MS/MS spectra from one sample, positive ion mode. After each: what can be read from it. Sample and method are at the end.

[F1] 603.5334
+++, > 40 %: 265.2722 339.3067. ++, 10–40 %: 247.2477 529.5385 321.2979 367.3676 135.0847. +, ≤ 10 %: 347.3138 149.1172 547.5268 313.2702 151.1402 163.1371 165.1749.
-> Best ion formula, uncertain: C39H71O4+. Some main peaks are unassigned, so the spectrum may be mixed. Eluted at 1415 s.

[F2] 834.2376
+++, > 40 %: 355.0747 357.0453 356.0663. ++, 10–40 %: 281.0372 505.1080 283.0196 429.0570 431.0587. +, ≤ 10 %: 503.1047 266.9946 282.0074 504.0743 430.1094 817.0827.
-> Reads as siloxane background ion. A better scan would help confirm this. Eluted at 1420 s.

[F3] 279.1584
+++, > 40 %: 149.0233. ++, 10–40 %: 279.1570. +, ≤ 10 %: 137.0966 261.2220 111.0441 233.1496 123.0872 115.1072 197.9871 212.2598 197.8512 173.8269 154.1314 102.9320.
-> Likely formula C16H22O4 ([M+H]+, ion C16H23O4+). Class: Benzene and substituted derivatives. A better scan would help confirm this. Eluted at 1423 s.
Peak formulas, by exact mass: m/z 279.1570 C16H23O4+ (precursor) | m/z 149.0233 C8H5O3+ | m/z 137.0966 C9H13O+
Candidates for C16H22O4 [M+H]+, with the chance of each: Dibutyl phthalate, CCCCOC(=O)c1ccccc1C(=O)OCCCC (29%) | Diisobutyl phthalate, CC(C)COC(=O)c1ccccc1C(=O)OCC(C)C (7%) | Octyl hydrogen phthalate, CCCCCCCCOC(=O)c1ccccc1C(=O)O (6%) | none of these (58%)

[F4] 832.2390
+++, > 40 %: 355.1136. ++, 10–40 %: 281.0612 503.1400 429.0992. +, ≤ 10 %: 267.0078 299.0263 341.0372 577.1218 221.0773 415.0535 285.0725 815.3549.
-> Reads as siloxane background ion. A better scan would help confirm this. Eluted at 1427 s.

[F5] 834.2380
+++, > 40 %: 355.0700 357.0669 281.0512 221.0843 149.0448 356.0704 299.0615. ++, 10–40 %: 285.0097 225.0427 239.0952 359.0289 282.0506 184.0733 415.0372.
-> Fragments with one fitting formula: 149.0448 C5H9O5+. Eluted at 1429 s.

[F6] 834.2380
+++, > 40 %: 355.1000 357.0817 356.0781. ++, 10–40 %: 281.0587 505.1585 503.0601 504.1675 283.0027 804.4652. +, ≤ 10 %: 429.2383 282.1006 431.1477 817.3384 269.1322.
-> Reads as siloxane background ion. A better scan would help confirm this. Eluted at 1429 s.

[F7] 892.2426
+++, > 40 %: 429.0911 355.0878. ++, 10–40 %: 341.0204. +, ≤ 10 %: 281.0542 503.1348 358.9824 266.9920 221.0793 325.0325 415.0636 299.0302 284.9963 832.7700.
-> Reads as siloxane background ion. Eluted at 1441 s.

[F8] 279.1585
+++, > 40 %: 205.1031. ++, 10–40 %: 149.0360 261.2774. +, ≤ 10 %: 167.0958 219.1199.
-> Composition C16H23O4+; not identified further. A better scan would help confirm this. Eluted at 1443 s.

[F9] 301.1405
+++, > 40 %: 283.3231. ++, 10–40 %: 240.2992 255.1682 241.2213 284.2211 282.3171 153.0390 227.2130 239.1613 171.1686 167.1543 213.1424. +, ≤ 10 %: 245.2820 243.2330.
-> Composition C16H22NaO4+; not identified further. This ion alone may not settle the call. Some main peaks are unassigned, so the spectrum may be mixed. Eluted at 1448 s.

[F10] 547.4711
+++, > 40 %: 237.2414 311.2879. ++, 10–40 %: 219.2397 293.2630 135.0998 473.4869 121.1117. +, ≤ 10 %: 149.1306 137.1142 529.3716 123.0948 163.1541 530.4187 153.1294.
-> Best ion formula, uncertain: C35H63O4+. A better scan would help confirm this. Some main peaks are unassigned, so the spectrum may be mixed. Eluted at 1451 s.

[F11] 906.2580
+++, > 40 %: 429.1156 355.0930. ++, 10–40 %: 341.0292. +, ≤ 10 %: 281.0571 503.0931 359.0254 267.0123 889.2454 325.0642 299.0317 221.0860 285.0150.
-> Reads as siloxane background ion. A better scan would help confirm this. Eluted at 1455 s.

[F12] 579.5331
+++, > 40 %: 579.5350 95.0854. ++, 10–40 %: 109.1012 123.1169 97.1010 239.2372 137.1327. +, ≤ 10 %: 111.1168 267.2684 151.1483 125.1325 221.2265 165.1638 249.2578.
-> Best ion formula, uncertain: C37H71O4+. Eluted at 1460 s.
Peak formulas, by exact mass: m/z 579.5350 C37H71O4+ (precursor) | m/z 267.2684 C18H35O+ | m/z 249.2578 C18H33+ | m/z 239.2372 C16H31O+ | m/z 221.2265 C16H29+ | m/z 165.1638 C12H21+ | m/z 151.1483 C11H19+ | m/z 137.1327 C10H17+ | m/z 125.1325 C9H17+ | m/z 123.1169 C9H15+ | m/z 111.1168 C8H15+ | m/z 109.1012 C8H13+ | m/z 97.1010 C7H13+ | m/z 95.0854 C7H11+

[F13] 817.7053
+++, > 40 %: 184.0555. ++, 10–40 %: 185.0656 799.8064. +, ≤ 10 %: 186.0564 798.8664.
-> Best ion formula, uncertain: C47H96N2O6P+. What was isolated is the M+2 isotope of that ion. Eluted at 1462 s.

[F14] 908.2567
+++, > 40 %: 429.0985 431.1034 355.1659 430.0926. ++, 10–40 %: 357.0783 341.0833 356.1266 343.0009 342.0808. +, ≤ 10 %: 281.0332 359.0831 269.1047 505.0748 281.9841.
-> Reads as siloxane background ion. A better scan would help confirm this. Eluted at 1464 s.

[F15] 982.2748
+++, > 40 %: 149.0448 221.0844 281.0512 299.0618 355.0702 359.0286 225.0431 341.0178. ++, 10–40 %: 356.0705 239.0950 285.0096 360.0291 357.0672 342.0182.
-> Fragments with one fitting formula: 149.0448 C5H9O5+. Eluted at 1484 s.

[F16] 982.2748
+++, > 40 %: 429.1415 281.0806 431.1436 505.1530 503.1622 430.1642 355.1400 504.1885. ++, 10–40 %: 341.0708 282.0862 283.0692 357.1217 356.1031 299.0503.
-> Reads as siloxane background ion. A better scan would help confirm this. Eluted at 1484 s.

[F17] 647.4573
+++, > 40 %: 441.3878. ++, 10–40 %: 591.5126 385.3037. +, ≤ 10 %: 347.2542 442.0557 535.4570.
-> Composition C42H64O3P+; not identified further. A better scan would help confirm this. Eluted at 1486 s.

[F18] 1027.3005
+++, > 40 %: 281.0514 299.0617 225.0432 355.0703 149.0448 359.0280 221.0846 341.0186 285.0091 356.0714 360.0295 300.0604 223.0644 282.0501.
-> Fragments with one fitting formula: 149.0448 C5H9O5+. Eluted at 1489 s.

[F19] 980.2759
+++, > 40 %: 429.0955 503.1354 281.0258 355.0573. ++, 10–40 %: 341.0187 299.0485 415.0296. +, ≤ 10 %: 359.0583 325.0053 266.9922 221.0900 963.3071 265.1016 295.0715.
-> Reads as siloxane background ion. A better scan would help confirm this. Eluted at 1493 s.

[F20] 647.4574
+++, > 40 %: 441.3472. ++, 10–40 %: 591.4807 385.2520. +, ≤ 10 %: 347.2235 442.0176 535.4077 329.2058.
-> Best ion formula, uncertain: C42H64O3P+. A better scan would help confirm this. Eluted at 1495 s.

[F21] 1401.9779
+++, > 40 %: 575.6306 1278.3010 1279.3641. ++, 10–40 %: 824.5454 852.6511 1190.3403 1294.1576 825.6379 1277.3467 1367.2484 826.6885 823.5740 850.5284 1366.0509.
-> Best ion formula, uncertain: C77H143O17P2+. This ion alone may not settle the call. Some main peaks are unassigned, so the spectrum may be mixed. Eluted at 1496 s.

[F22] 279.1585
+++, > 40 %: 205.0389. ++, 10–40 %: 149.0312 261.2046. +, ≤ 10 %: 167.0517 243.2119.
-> Best ion formula, uncertain: C16H23O4+. Some main peaks are unassigned, so the spectrum may be mixed. Eluted at 1498 s.

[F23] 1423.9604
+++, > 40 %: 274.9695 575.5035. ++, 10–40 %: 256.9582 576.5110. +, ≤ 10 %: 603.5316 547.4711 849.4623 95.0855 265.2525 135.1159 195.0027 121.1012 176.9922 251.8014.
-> A weak lead: CL 68:4, C77H142O17P2, [M+Na]+. Eluted at 1498 s.
Peak formulas, by exact mass: m/z 274.9695 C3H10NaO9P2+ | m/z 265.2525 C18H33O+ | m/z 256.9582 C3H8NaO8P2+ | m/z 195.0027 C3H9NaO6P+ | m/z 176.9922 C3H7NaO5P+ | m/z 135.1159 C10H15+ | m/z 121.1012 C9H13+ | m/z 95.0855 C7H11+

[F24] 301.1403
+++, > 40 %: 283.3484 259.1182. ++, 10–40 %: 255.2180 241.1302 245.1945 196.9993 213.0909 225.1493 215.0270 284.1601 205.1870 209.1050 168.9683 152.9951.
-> Best ion formula, uncertain: C16H22NaO4+. A better scan would help confirm this. Some main peaks are unassigned, so the spectrum may be mixed. Eluted at 1501 s.

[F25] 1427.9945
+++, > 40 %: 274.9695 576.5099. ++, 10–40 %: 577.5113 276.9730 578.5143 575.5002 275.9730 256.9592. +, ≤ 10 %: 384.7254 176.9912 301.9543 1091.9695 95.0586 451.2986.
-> Best ion formula, uncertain: C79H145O17P2+. The call may need more than this one scan. Eluted at 1502 s.

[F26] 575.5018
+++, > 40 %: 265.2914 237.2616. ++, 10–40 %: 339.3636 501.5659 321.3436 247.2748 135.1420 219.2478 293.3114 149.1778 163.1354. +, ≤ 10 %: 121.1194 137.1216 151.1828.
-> Best ion formula, uncertain: C37H67O4+. A better scan would help confirm this. Eluted at 1506 s.

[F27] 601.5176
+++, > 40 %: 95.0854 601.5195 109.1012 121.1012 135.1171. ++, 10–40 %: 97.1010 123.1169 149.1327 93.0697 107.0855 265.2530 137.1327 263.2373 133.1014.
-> Likely formula C39H70O5 ([M+H-H2O]+, ion C39H69O4+). Eluted at 1506 s.
Peak formulas, by exact mass: m/z 601.5195 C39H69O4+ (precursor) | m/z 265.2530 C18H33O+ | m/z 263.2373 C18H31O+ | m/z 149.1327 C11H17+ | m/z 137.1327 C10H17+ | m/z 135.1171 C10H15+ | m/z 133.1014 C10H13+ | m/z 123.1169 C9H15+ | m/z 121.1012 C9H13+ | m/z 109.1012 C8H13+ | m/z 107.0855 C8H11+ | m/z 97.1010 C7H13+ | m/z 95.0854 C7H11+ | m/z 93.0697 C7H9+

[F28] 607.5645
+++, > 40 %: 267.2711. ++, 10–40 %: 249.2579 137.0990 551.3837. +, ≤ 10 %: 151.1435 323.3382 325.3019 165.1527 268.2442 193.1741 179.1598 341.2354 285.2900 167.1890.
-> Best ion formula, uncertain: C39H75O4+. Eluted at 1509 s.

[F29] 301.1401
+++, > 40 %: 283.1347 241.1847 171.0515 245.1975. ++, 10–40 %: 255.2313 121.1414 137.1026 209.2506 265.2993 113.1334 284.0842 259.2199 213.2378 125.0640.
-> Best ion formula, uncertain: C16H22NaO4+. A better scan would help confirm this. Some main peaks are unassigned, so the spectrum may be mixed. Eluted at 1509 s.

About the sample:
Species: Homo sapiens
Mass spectrometer: LTQ Orbitrap Velos
Preparation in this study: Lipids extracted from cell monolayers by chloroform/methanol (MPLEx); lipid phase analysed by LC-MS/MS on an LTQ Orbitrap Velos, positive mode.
Treatment: mock infection (no virus)
Extract: chloroform/methanol lipid phase (MPLEx)
Method: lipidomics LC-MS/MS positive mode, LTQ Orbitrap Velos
Time: 48 h
Material: hepatocarcinoma cell line cells
Title: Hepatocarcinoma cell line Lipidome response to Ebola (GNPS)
